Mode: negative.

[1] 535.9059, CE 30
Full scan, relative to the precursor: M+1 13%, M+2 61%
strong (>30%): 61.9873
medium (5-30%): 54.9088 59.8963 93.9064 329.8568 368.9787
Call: Reads as inorganic or metal-containing ion. Confidence 0.65. RT 289 s.

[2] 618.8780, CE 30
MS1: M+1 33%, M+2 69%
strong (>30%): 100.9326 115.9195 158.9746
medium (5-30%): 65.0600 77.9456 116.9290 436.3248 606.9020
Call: Reads as inorganic or metal-containing ion. Confidence 0.65. RT 288 s.

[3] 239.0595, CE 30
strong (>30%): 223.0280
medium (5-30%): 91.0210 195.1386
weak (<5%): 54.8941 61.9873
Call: Candidate ion formulas, none certain: C8H15O6S- (score 0.49, explains 50%); C11H12ClN2O2- (score 0.17, explains 50%). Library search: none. RT 282 s.

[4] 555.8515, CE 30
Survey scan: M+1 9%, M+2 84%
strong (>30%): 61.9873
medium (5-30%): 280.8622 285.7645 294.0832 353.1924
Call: Reads as inorganic or metal-containing ion. Confidence 0.65. RT 280 s.

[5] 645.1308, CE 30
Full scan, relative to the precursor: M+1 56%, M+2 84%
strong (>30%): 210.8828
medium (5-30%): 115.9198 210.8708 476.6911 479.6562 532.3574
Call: Reads as inorganic or metal-containing ion. Confidence 0.65. RT 280 s.

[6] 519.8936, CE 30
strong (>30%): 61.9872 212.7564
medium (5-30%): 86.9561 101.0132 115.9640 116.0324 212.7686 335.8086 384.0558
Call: Reads as inorganic or metal-containing ion. Confidence 0.65. RT 284 s.

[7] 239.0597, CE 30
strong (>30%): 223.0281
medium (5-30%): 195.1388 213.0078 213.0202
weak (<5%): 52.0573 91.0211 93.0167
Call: Candidate ion formulas, none certain: C8H15O6S- (score 0.47, explains 39%). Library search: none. RT 292 s.

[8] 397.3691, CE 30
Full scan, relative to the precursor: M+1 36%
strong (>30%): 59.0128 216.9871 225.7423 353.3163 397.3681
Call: Ion formula probably C25H49O3-. This scan alone may not settle the call. RT 289 s.

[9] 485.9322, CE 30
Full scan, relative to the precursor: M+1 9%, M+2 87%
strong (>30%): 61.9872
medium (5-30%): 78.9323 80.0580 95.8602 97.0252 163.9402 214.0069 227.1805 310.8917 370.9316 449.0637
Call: Reads as inorganic or metal-containing ion. Confidence 0.65. RT 291 s.

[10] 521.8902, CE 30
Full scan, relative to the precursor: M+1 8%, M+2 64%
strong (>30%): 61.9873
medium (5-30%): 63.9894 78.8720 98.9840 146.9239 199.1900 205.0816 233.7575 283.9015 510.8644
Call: Reads as inorganic or metal-containing ion. Confidence 0.65. RT 283 s.

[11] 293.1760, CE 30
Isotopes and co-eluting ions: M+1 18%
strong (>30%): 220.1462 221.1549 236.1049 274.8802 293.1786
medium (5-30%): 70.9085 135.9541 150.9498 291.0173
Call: Candidate ion formulas, none certain: C17H25O4- (score 0.84, explains 55%). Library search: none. RT 284 s.

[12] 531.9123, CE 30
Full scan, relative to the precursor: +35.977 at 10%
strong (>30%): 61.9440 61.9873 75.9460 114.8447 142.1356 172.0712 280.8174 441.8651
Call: Reads as inorganic or metal-containing ion. Confidence 0.65. RT 283 s.

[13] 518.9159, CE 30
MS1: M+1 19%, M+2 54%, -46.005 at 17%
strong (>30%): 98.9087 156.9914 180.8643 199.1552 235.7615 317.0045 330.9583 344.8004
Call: Reads as inorganic or metal-containing ion. Confidence 0.65. RT 285 s.

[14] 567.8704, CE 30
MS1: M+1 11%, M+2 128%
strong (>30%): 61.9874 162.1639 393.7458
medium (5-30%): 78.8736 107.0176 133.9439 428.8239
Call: Reads as inorganic or metal-containing ion. Confidence 0.65. RT 290 s.

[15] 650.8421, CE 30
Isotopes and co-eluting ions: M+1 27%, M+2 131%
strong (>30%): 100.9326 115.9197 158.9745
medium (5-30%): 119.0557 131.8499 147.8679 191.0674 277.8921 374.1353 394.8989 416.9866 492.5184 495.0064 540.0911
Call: Reads as inorganic or metal-containing ion. Confidence 0.65. RT 285 s.

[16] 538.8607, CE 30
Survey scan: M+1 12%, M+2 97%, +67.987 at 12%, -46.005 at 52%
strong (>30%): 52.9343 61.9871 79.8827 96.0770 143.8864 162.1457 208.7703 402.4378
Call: Reads as inorganic or metal-containing ion. Confidence 0.65. RT 288 s.

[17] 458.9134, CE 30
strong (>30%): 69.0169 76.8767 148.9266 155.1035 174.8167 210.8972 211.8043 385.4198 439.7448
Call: Reads as inorganic or metal-containing ion. Confidence 0.65. RT 288 s.

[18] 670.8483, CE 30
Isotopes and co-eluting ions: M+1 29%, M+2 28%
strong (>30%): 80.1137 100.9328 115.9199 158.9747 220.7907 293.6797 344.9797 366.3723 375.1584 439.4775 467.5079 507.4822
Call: Reads as inorganic or metal-containing ion. Confidence 0.65. RT 281 s.

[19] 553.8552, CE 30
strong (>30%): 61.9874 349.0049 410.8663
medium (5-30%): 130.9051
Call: Reads as inorganic or metal-containing ion. Confidence 0.65. RT 286 s.

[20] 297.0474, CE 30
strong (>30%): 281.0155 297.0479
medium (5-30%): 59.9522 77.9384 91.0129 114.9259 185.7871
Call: Reads as inorganic or metal-containing ion. Confidence 0.65. The spectrum may be mixed. RT 290 s.

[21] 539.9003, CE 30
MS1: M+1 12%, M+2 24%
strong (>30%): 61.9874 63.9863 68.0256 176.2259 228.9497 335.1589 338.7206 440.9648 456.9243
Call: Reads as inorganic or metal-containing ion. Confidence 0.65. RT 290 s.

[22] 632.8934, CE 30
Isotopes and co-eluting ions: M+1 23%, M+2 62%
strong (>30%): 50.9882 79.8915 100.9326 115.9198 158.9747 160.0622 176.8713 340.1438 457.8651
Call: Reads as inorganic or metal-containing ion. Confidence 0.65. RT 291 s.

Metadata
MS platform: Thermo Q Exactive HF-X Orbitrap
Study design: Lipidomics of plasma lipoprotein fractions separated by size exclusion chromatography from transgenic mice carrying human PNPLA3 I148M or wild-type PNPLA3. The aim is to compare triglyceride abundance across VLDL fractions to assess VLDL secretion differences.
Run type: pooled QC
Method: reversed phase C30, polarity switching
This injection: chromatography: Reversed phase; Thermo Accucore C30 (150 x 2.1 mm, 2.6 µm); sec fraction: QC Pool; material: Blood (plasma)
Data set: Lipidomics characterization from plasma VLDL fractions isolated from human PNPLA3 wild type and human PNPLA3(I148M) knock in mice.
